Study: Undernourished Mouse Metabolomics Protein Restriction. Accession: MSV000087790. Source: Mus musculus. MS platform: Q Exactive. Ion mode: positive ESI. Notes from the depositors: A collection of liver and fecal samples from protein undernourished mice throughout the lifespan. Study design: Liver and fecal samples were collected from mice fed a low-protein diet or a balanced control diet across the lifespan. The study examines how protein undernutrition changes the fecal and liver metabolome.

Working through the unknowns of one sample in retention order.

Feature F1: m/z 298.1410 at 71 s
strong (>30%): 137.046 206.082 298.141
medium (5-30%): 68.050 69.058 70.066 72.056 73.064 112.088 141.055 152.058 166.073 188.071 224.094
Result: Best ion formula, uncertain: C11H21N3NaO5+. Another ion of the same compound would help confirm this.
Fragment ions: 298.141 C11H21N3NaO5+ precursor | 224.094 C11H14NO4+ loss of H7N2NaO | 206.082 C11H12NO3+ loss of H9N2NaO2 | 166.073 C8H10N2O2+• | 152.058 C7H8N2O2+• | 141.055 C7H9O3+ | 112.088 C5H10N3+ | 70.066 C4H8N+ | 68.050 C4H6N+

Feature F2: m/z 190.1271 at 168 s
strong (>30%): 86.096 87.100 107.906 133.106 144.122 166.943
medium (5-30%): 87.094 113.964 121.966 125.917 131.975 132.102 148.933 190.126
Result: Ion formula C8H17N2O3+; adduct and structure open. The selected precursor is its M+1 isotope peak.

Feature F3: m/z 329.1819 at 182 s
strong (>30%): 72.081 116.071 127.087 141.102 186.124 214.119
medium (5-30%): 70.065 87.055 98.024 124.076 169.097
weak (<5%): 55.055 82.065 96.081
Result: [M+H]+ of C14H24N4O5; a weak lead is Asn-Val-Pro, CC(C)C(NC(=O)C(N)CC(N)=O)C(=O)N1CCCC1C(=O)O or something close to it.
Fragment ions: 214.119 C9H16N3O3+ | 186.124 C8H16N3O2+ | 169.097 C8H13N2O2+ | 141.102 C7H13N2O+ | 127.087 C6H11N2O+ | 124.076 C7H10NO+ | 116.071 C5H10NO2+ | 98.024 C4H4NO2+ | 96.081 C6H10N+ | 87.055 C3H7N2O+ | 82.065 C5H8N+ | 72.081 C4H10N+ | 70.065 C4H8N+ | 55.055 C4H7+
Candidates for C14H24N4O5 [M+H]+, with the chance of each: Asn-Val-Pro, CC(C)C(NC(=O)C(N)CC(N)=O)C(=O)N1CCCC1C(=O)O: 0.62 | something else: 0.38

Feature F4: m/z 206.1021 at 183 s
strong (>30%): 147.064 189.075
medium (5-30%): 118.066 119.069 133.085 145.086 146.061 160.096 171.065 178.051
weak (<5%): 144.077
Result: Best ion formula, uncertain: C11H13N2O2+. The selected precursor is its M+1 isotope peak.

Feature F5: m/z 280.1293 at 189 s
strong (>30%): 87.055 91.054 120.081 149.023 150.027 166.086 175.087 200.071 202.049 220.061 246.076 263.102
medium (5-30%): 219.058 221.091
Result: [M+H]+ of C13H17N3O4; probably asparaginyl-phenylalanine, NC(=O)CC(N)C(=O)NC(Cc1ccccc1)C(=O)O or a near isomer. Likely class: Carboxylic acids and derivatives.
Fragment ions: 263.102 C13H15N2O4+ loss of NH3 | 220.061 C11H10NO4+ loss of C2H8N2 | 200.071 C12H10NO2+ loss of CH8N2O2 | 175.087 C10H11N2O+ | 166.086 C9H12NO2+ | 149.023 C8H5O3+ | 120.081 C8H10N+ | 91.054 C7H7+ | 87.055 C3H7N2O+
Candidates for C13H17N3O4 [M+H]+, with the chance of each: asparaginyl-phenylalanine, NC(=O)CC(N)C(=O)NC(Cc1ccccc1)C(=O)O: 0.81 | something else: 0.19

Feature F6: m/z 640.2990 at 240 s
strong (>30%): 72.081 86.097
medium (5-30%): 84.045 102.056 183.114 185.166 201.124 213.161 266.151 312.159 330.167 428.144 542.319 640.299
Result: C25H47N5O12P+; most likely C25H46N5O12P as [M+H]+. No structure assigned.
Fragment ions: 640.299 C25H47N5O12P+ precursor | 542.319 C25H44N5O8+ loss of H3PO4 | 213.161 C11H21N2O2+ | 201.124 C9H17N2O3+ | 185.166 C10H21N2O+ | 183.114 C9H15N2O2+ | 102.056 C4H8NO2+ | 86.097 C5H12N+ | 84.045 C4H6NO+ | 72.081 C4H10N+

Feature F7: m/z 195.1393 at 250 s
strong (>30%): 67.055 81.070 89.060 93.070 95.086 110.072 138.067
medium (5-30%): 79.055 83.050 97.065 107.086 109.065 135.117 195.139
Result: Ion formula C12H19O2+; adduct and structure open. This scan alone may not settle the call.
Fragment ions: 195.139 C12H19O2+ precursor | 135.117 C10H15+ loss of C2H4O2 | 109.065 C7H9O+ loss of C5H10O | 107.086 C8H11+ loss of C4H8O2 | 97.065 C6H9O+ loss of C6H10O | 95.086 C7H11+ | 93.070 C7H9+ | 83.050 C5H7O+ | 81.070 C6H9+ | 79.055 C6H7+ | 67.055 C5H7+

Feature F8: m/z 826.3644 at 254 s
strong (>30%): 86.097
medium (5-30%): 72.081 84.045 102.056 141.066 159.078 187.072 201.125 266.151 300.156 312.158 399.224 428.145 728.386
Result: Losses from the precursor: H3PO4 to 728.386. By mass alone: 102.056 C4H8NO2+, 86.097 C5H12N+, 84.045 C4H6NO+, 72.081 C4H10N+. Possible markers: 86.097 (leucine or isoleucine immonium), 84.045 (glutamate or glutamine fragment).

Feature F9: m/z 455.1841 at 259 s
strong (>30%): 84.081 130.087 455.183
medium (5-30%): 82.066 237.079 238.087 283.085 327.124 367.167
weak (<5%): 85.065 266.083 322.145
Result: Best ion formula, uncertain: C24H27N2O7+.
Fragment ions: 455.183 C24H27N2O7+ precursor | 367.167 C21H23N2O4+ loss of C3H4O3 | 327.124 C19H19O5+ | 322.145 C20H20NO3+ | 266.083 C16H12NO3+ | 238.087 C15H12NO2+ | 237.079 C12H13O5+ | 130.087 C6H12NO2+ | 85.065 C5H9O+ | 84.081 C5H10N+ | 82.066 C5H8N+

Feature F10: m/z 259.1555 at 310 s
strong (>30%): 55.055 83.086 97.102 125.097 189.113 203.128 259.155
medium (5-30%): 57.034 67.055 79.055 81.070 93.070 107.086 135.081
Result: C13H23O5+; most likely C13H22O5 as [M+H]+. No structure assigned. Likely class: Fatty Acyls.
Fragment ions: 259.155 C13H23O5+ precursor | 203.128 C10H19O4+ loss of C3H4O | 189.113 C9H17O4+ loss of C4H6O | 135.081 C9H11O+ | 125.097 C8H13O+ | 107.086 C8H11+ | 97.102 C7H13+ | 93.070 C7H9+ | 83.086 C6H11+ | 81.070 C6H9+ | 79.055 C6H7+ | 67.055 C5H7+ | 57.034 C3H5O+ | 55.055 C4H7+
Candidates for C13H22O5 [M+H]+, with the chance of each: COC(=O)CCCCCCCC(=O)OCC1CO1 (in silico): 0.05 | 9-[(3-methyloxiran-2-yl)methoxy]-9-oxononanoic acid, CC1OC1COC(=O)CCCCCCCC(=O)O: 0.04 | 10-(oxiran-2-ylmethoxy)-10-oxodecanoic acid, O=C(O)CCCCCCCCC(=O)OCC1CO1: 0.03 | something else: 0.88

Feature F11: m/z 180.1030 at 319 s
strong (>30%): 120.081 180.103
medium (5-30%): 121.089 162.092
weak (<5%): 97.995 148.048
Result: C10H14NO2+; most likely C10H13NO2 as [M+H]+. No structure assigned. Likely class: Pyridines and derivatives.
Fragment ions: 180.103 C10H14NO2+ precursor | 162.092 C10H12NO+ loss of H2O | 121.089 C8H11N+• | 120.081 C8H10N+ loss of C2H4O2

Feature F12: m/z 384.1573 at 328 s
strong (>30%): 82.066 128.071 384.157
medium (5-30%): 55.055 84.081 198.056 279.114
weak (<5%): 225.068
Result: Formula candidates: C20H22N3O5+, score 0.58. If right, neutral C20H21N3O5, [M+H]+. Under C20H22N3O5+: peaks explained: 279.114 C17H15N2O2+, 225.068 C13H9N2O2+, 198.056 C12H8NO2+, 128.071 C6H10NO2+, 84.081 C5H10N+, 82.066 C5H8N+, 55.055 C4H7+.

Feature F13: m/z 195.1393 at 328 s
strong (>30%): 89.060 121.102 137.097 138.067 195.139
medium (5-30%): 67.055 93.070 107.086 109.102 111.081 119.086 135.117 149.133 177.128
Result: C12H19O2+; most likely C12H18O2 as [M+H]+. No structure assigned.
Fragment ions: 195.139 C12H19O2+ precursor | 177.128 C12H17O+ loss of H2O | 149.133 C11H17+ loss of CH2O2 | 138.067 C8H10O2+• | 137.097 C9H13O+ loss of C3H6O | 135.117 C10H15+ loss of C2H4O2 | 121.102 C9H13+ loss of C3H6O2 | 119.086 C9H11+ loss of C3H8O2 | 111.081 C7H11O+ loss of C5H8O | 109.102 C8H13+ loss of C4H6O2 | 107.086 C8H11+ loss of C4H8O2 | 93.070 C7H9+ | 67.055 C5H7+

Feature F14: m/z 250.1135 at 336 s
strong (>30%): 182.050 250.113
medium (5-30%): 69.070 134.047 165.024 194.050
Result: [M+H]+ of C11H15N5S; best candidate, uncertain: N-(3-methylbut-2-enyl)-2-methylsulfanyl-7H-purin-6-amine, CSc1nc(NCC=C(C)C)c2[nH]cnc2n1.
Fragment ions: 250.113 C11H16N5S+ precursor | 194.050 C7H8N5S+ loss of C4H8 | 182.050 C6H8N5S+ loss of C5H8 | 165.024 C6H5N4S+ loss of C5H11N | 134.047 C5H4N5+ | 69.070 C5H9+
Candidates for C11H15N5S [M+H]+, with the chance of each: N-(3-methylbut-2-enyl)-2-methylsulfanyl-7H-purin-6-amine, CSc1nc(NCC=C(C)C)c2[nH]cnc2n1: 0.61 | something else: 0.39

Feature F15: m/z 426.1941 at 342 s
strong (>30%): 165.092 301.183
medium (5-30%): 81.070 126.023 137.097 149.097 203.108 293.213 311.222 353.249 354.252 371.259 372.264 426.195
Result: Best ion formula, uncertain: C21H32NO6S+.
Fragment ions: 426.195 C21H32NO6S+ precursor | 311.222 C18H31O4+ | 293.213 C18H29O3+ | 203.108 C13H15O2+ | 165.092 C10H13O2+ | 149.097 C10H13O+ | 137.097 C9H13O+ | 126.023 C2H8NO3S+ | 81.070 C6H9+

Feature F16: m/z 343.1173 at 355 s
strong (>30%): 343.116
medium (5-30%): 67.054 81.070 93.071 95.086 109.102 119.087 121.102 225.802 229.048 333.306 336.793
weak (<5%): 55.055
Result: Best ion formula, uncertain: C17H20NaO6+.
Fragment ions: 343.116 C17H20NaO6+ precursor | 229.048 C11H10NaO4+ | 121.102 C9H13+ | 119.087 C9H11+ | 109.102 C8H13+ | 95.086 C7H11+ | 93.071 C7H9+ | 81.070 C6H9+ | 67.054 C5H7+ | 55.055 C4H7+

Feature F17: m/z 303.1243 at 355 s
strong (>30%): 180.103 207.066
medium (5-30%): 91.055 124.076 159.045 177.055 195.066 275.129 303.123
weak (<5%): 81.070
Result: Likely mycophenolic acid, COc1c(C)c2c(c(O)c1CC=C(C)CCC(=O)O)C(=O)OC2 (C17H20O6, [M+H-H2O]+). Likely class: Isocoumarans.
Fragment ions: 303.123 C17H19O5+ precursor | 275.129 C16H19O4+ loss of CO | 207.066 C11H11O4+ from *Cc1c(O)c2c(c(C)c1OC)COC2=O | 195.066 C10H11O4+ from *c1c(O)c2c(c(C)c1OC)COC2=O | 177.055 C10H9O3+ | 159.045 C10H7O2+ | 91.055 C7H7+ benzyl/tropylium | 81.070 C6H9+
Candidates for C17H20O6 [M+H-H2O]+, with the chance of each: mycophenolic acid, COc1c(C)c2c(c(O)c1CC=C(C)CCC(=O)O)C(=O)OC2: 0.84 | COc1c(C)c2c(c(O)c1CC=C(C)CCC(=O)O)CC(=O)O2: 0.03 | something else: 0.13

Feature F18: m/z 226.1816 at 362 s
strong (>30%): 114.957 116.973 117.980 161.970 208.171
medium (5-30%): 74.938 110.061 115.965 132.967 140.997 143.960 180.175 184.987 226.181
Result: C13H24NO2+; most likely C13H23NO2 as [M+H]+. No structure assigned. Much of the strong signal is not assigned to this ion.

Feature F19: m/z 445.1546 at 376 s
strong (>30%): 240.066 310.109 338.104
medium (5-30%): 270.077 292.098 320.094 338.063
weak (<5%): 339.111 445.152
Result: Formula candidates: C20H29O9S+, score 0.10.

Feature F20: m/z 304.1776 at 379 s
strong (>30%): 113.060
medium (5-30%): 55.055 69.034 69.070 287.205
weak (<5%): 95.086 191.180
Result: [M+NH4]+ of C14H22O6; best candidate, uncertain: C=C(C)C(=O)OCCOCCOCCOC(=O)C(=C)C.
Fragment ions: 113.060 C6H9O2+ | 95.086 C7H11+ | 69.070 C5H9+ | 69.034 C4H5O+ | 55.055 C4H7+
Candidates for C14H22O6 [M+NH4]+, with the chance of each: C=C(C)C(=O)OCCOCCOCCOC(=O)C(=C)C: 0.54 | something else: 0.46

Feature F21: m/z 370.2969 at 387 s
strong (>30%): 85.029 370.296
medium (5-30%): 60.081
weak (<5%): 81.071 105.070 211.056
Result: C21H40NO4+; most likely C21H40NO4 as [M]+. No structure assigned. Likely class: Fatty Acyls.
Fragment ions: 370.296 C21H40NO4+ precursor | 105.070 C8H9+ | 85.029 C4H5O2+ | 81.071 C6H9+ | 60.081 C3H10N+

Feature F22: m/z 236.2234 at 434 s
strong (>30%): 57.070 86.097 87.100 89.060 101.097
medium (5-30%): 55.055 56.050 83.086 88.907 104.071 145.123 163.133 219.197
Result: Ion formula C12H30NO3+; adduct and structure open. This scan alone may not settle the call.
Fragment ions: 219.197 C12H27O3+ loss of NH3 | 163.133 C8H19O3+ loss of C4H11N | 101.097 C6H13O+ | 83.086 C6H11+ | 57.070 C4H9+ | 55.055 C4H7+

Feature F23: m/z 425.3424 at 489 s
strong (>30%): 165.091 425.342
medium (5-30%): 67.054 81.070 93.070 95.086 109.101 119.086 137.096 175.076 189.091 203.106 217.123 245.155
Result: [M+H]+ of C29H44O2; best candidate, uncertain: alpha-Tocotrienol, CC(C)=CCCC(C)=CCCC(C)=CCCC1(C)CCc2c(C)c(O)c(C)c(C)c2O1.
Fragment ions: 425.342 C29H45O2+ precursor | 245.155 C16H21O2+ | 217.123 C14H17O2+ | 203.106 C13H15O2+ | 189.091 C12H13O2+ | 175.076 C11H11O2+ | 165.091 C10H13O2+ | 137.096 C9H13O+ | 119.086 C9H11+ | 109.101 C8H13+ | 95.086 C7H11+ | 93.070 C7H9+ | 81.070 C6H9+ | 67.054 C5H7+
Candidates, with the chance of each: alpha-Tocotrienol, CC(C)=CCCC(C)=CCCC(C)=CCCC1(C)CCc2c(C)c(O)c(C)c(C)c2O1 as [M+H]+: 0.50 | C=C(CCC=C(C)CCC=C(C)CCC=C(C)C)CCc1c(C)c(O)c(C)c(C)c1O as [M+H]+: 0.10 | 13'-carboxy-alpha-tocopherol, Cc1c(C)c2c(c(C)c1O)CCC(C)(CCCC(C)CCCC(C)CCCC(C)C(=O)O)O2 as [M+H-2H2O]+: 0.06 | C=CC(=C(C)CCC=C(C)CCCC(C)C)C1(C)CCc2c(C)c(O)c(C)c(C)c2O1 as [M+H]+: 0.04 | CC(C)=CCCC(C)=CCCC(C)=CCCC(C)(O)CCc1c(C)c(O)c(C)c(C)c1O as [M+H-H2O]+: 0.04 | something else: 0.26

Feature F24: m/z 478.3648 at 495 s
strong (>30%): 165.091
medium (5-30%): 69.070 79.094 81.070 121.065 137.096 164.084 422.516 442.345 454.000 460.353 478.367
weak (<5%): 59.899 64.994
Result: Best ion formula, uncertain: C29H49O5+. The selected precursor is its M+1 isotope peak.

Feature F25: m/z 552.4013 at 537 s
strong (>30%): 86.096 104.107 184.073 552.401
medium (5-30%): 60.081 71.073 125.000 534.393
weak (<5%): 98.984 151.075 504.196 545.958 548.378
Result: C28H59NO7P+; most likely C28H58NO7P as [M+H]+. No structure assigned.
Fragment ions: 552.401 C28H59NO7P+ precursor | 534.393 C28H57NO6P+ loss of H2O | 184.073 C5H15NO4P+ | 151.075 C9H11O2+ | 125.000 C2H6O4P+ | 104.107 C5H14NO+ | 98.984 H4O4P+ | 86.096 C5H12N+ | 60.081 C3H10N+

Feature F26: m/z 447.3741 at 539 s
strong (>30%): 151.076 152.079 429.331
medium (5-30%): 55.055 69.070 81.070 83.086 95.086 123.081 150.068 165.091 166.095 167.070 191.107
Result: By mass alone: 95.086 C7H11+, 83.086 C6H11+, 81.070 C6H9+, 69.070 C5H9+, 55.055 C4H7+.

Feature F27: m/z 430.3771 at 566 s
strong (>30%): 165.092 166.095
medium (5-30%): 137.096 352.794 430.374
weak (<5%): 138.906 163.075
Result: Best ion formula, uncertain: C29H49O2+. The selected precursor is its M+1 isotope peak.
